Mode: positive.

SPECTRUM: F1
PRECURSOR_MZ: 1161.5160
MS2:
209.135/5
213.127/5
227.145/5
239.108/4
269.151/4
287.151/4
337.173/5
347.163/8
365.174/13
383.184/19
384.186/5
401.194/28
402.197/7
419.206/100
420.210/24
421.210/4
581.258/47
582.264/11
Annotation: [2M+H]+ of C29H40O12; probably CC12CCC3C(CCC4(OC5OC(CO)C(O)C(O)C5O)C5OC5CCC34O)C1(O)CC(O)C2c1ccc(=O)oc1 or a near isomer. Class: Steroids and steroid derivatives. Another ion of the same compound would help confirm this. Confidence 0.72. Retention 2.0 min.

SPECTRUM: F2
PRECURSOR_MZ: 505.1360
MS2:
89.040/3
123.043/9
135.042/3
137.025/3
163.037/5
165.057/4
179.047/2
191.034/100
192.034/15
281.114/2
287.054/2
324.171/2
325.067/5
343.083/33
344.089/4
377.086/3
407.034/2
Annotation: Losses from the precursor: C6H10O5 to 343.083. Main product ions: 343.083 C18H15O7+, 325.067 C18H13O6+, 191.034 C10H7O4+, 165.057 C9H9O3+, 123.043 C7H7O2+. Best ion formula, uncertain: C24H25O12+. Confidence 0.53. Retention 2.1 min.

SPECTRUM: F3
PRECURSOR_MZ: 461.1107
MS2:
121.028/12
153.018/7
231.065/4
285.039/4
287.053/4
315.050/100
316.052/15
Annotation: Losses from the precursor: C6H10O4 to 315.050. Fragments: 315.050 C16H11O7+, 285.039 C15H9O6+, 153.018 C7H5O4+, 121.028 C7H5O2+. Best ion formula, uncertain: C22H21O11+. Confidence 0.78. Retention 2.2 min.

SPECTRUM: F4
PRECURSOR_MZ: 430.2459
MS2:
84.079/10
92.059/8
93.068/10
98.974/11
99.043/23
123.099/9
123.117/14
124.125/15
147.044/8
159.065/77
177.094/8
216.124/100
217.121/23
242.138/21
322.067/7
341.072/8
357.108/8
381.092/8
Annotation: Peaks explained: 217.121 C14H17O2+, 216.124 C10H18NO4+, 159.065 C7H11O4+, 99.043 C5H7O2+. [M+H]+ of C21H35NO8, probably COC(=O)CCC(=O)OCCN1C(C)(C)CC(OC(=O)CCC(=O)OC)CC1(C)C. Confidence 0.74. Retention 2.3 min.
Structure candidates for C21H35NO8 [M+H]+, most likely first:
- 0.74 COC(=O)CCC(=O)OCCN1C(C)(C)CC(OC(=O)CCC(=O)OC)CC1(C)C
- 0.26 not listed

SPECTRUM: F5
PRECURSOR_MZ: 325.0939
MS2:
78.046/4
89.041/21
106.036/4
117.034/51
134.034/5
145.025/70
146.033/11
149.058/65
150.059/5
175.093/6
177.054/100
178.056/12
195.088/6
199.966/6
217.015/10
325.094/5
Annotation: Fragments: 177.054 C10H9O3+, 149.058 C9H9O2+, 117.034 C8H5O+. Best ion formula, uncertain: C15H17O8+. Confidence 0.78. Retention 2.3 min.

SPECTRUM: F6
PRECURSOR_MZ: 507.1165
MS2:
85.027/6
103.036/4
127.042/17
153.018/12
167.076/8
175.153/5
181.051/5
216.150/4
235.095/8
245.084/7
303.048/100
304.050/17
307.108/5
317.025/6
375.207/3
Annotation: Best ion formula, uncertain: C23H23O13+. A better scan would help confirm this. Confidence 0.74. Retention 2.3 min.

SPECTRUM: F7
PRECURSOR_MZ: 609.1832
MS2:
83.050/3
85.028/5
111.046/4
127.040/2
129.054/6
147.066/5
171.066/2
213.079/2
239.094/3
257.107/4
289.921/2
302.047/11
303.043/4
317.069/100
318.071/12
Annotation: Fragments: 129.054 C6H9O3+, 85.028 C4H5O2+. Tentatively COc1ccc(-c2oc3cc(O)cc(O)c3c(=O)c2OC2OC(C)C(O)C(O)C2OC2OC(CO)C(O)C(O)C2O)cc1 or a related isomer (C28H32O15, [M+H]+). Confidence 0.51. Retention 2.4 min.

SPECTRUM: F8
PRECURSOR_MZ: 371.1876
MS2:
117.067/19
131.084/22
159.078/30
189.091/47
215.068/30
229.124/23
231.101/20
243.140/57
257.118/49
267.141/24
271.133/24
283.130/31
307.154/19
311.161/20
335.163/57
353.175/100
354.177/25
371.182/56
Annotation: Losses from the precursor: H2O to 353.175, 2 H2O to 335.163. Main product ions: 353.175 C22H25O4+, 335.163 C22H23O3+, 283.130 C18H19O3+, 257.118 C16H17O3+, 243.140 C16H19O2+, 189.091 C12H13O2+. Best ion formula, uncertain: C22H27O5+. Confidence 0.55. Retention 2.6 min.

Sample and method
Mass spectrometer: Maxis II HD Bruker q-TOF
Run type: standard
Data set: NIH NGC Natural Products 2406 Standards analyzed by untargeted LC-MS/MS in positive ionization mode - part 1
